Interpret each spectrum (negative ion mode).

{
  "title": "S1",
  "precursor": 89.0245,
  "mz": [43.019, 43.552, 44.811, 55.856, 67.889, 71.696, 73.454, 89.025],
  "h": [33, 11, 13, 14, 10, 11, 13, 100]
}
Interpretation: Composition C3H5O3-; not identified further. A better scan would help confirm this. tR 564 s. Collision energy 77.

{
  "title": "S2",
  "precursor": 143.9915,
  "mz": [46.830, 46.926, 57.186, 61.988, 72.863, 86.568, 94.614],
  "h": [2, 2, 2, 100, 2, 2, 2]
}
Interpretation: Reads as salt cluster ion (C2H3NO5Na-). A better scan would help confirm this. tR 564 s. Collision energy 77.

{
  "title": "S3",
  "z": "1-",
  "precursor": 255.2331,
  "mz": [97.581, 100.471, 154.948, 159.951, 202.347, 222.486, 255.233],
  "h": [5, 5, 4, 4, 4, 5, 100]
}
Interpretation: Composition C16H31O2-; not identified further. A better scan would help confirm this. tR 561 s. Collision energy 77.

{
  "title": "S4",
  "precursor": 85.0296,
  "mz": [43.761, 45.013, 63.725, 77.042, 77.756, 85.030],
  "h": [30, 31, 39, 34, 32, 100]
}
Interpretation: Composition C4H5O2-; not identified further. A better scan would help confirm this. Some main peaks are unassigned, so the spectrum may be mixed. tR 562 s. Collision energy 77.

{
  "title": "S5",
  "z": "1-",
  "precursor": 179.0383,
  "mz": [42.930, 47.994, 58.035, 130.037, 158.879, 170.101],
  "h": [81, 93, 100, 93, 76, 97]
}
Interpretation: Ion formula probably C6H11O4S-. A better scan would help confirm this. Some main peaks are unassigned, so the spectrum may be mixed. tR 561 s. Collision energy 77.

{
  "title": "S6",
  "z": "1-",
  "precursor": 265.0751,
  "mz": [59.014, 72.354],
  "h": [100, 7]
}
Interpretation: Ion C10H17O6S-, likely [M-H]- of C10H18O6S; structure open. A better scan would help confirm this. tR 562 s. Collision energy 77.
Peak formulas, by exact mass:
- 59.014 C2H3O2-

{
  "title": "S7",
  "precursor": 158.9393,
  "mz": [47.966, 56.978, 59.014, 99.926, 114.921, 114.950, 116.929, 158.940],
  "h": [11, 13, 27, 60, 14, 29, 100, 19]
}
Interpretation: Reads as inorganic or metal-containing ion. tR 564 s. Collision energy 77.

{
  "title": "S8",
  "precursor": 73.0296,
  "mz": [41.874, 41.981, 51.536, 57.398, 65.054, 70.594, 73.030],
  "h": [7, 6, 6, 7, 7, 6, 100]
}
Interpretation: Composition C3H5O2-; not identified further. A better scan would help confirm this. tR 563 s. Collision energy 77.

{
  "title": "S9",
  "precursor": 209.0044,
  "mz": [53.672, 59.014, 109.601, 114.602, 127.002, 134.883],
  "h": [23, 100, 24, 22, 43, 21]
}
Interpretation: Reads as salt cluster ion (C5H7O6Na2-). A better scan would help confirm this. tR 564 s. Collision energy 77.

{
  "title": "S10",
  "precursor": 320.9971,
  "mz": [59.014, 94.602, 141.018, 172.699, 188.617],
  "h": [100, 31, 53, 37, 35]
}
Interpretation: Reads as salt cluster ion (C8H12O8Na2K-). tR 564 s. Collision energy 77.

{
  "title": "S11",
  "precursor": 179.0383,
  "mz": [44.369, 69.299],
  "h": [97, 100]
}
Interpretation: Ion formula probably C6H11O4S-. A better scan would help confirm this. tR 565 s. Collision energy 77.

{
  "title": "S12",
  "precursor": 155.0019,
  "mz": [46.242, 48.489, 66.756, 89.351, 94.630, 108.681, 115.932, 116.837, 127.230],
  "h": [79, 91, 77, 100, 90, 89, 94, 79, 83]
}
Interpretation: Ion formula probably C3H7O5S-. A better scan would help confirm this. Some main peaks are unassigned, so the spectrum may be mixed. tR 566 s. Collision energy 77.

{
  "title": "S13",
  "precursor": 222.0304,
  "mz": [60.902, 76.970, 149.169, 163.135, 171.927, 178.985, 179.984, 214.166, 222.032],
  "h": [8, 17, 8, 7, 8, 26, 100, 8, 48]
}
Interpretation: Reads as inorganic or metal-containing ion. tR 566 s. Collision energy 77.

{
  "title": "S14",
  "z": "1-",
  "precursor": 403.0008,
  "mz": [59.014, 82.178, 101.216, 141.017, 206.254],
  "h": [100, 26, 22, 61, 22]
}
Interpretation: Reads as salt cluster ion (C10H15O10Na3K-). A better scan would help confirm this. tR 565 s. Collision energy 77.

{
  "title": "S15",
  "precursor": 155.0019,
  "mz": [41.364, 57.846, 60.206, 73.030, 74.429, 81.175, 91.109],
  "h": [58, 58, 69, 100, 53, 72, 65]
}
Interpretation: Ion formula probably C3H7O5S-. A better scan would help confirm this. Some main peaks are unassigned, so the spectrum may be mixed. tR 563 s. Collision energy 77.

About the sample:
Organism or sample type: Escherichia coli
MS platform: Thermo Orbitrap Exploris 240
Strain: clinical isolate
Material: bacterial cell pellet
Time: 0 h
Dose: 4x MIC
Title: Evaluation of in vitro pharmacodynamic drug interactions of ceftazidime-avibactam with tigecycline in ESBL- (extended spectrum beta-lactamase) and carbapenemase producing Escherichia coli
